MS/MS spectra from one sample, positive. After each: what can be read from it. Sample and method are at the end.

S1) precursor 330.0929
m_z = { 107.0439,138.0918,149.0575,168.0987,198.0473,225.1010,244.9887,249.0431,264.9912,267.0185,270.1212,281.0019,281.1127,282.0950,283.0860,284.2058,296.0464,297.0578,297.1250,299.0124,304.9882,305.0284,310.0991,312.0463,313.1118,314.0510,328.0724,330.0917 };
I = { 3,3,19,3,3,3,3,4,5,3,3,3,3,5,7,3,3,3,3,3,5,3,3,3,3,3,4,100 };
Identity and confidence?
Best ion formula, uncertain: C16H16N3O3S+. This ion alone may not settle the call. Observed at 2.3 min.

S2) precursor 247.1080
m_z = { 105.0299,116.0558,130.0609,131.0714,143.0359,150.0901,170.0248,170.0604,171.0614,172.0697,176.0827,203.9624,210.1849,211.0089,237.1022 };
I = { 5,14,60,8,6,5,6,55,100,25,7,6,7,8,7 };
label = ["C2H5N2O3+","","","C6H11O3+","","C9H12NO+","","C11H8NO+","","","","","","",""]
What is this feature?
Likely formula C13H14N2O3 ([M+H]+, ion C13H15N2O3+). Confidence 0.82. Observed at 2.7 min.
Candidates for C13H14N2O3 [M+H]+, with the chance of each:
  N-Acetyltryptophan, CC(=O)NC(Cc1c[nH]c2ccccc12)C(=O)O 28%
  not listed 72%

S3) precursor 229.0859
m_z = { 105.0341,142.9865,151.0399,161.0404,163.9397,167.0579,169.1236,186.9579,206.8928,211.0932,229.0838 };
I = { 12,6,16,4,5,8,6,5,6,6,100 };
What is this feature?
Tentatively oxybenzone, COc1ccc(C(=O)c2ccccc2)c(O)c1 (C14H12O3, [M+H]+). Observed at 3.0 min.

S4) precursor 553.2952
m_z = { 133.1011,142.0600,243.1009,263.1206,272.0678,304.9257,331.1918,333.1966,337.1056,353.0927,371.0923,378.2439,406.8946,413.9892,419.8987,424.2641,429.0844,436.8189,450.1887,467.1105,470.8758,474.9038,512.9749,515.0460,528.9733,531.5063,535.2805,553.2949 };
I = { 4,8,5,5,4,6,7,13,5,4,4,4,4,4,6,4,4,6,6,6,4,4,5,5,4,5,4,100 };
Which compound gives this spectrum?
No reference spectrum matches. No formula scored well. Mass differences fit H2O to 535.2805. Fragments with one fitting formula: 133.1011 C10H13+. Observed at 3.5 min.

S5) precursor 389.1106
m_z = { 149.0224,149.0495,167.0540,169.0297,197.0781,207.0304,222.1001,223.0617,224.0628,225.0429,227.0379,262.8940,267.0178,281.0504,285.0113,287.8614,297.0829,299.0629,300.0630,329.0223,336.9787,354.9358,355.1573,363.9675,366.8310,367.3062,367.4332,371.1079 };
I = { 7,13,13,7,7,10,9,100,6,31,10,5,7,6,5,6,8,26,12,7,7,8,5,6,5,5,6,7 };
label = ["C8H5O3+","C8H6FN2+","","C8H6FO3+","","","","","","C13H6FN2O+","","","","","","","","","","","","","","","","","",""]
Best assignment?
Best ion formula, uncertain: C20H16F3N2O3+. Confidence 0.66. Observed at 4.7 min.
Candidates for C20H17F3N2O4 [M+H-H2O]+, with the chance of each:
  floctafenine, O=C(OCC(O)CO)c1ccccc1Nc1ccnc2c(C(F)(F)F)cccc12 11%
  not listed 89%

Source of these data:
Species: Homo sapiens
Mass spectrometer: maXis
Material: urine
Clinical group: healthy
Title: DrugMetabolism
Keywords: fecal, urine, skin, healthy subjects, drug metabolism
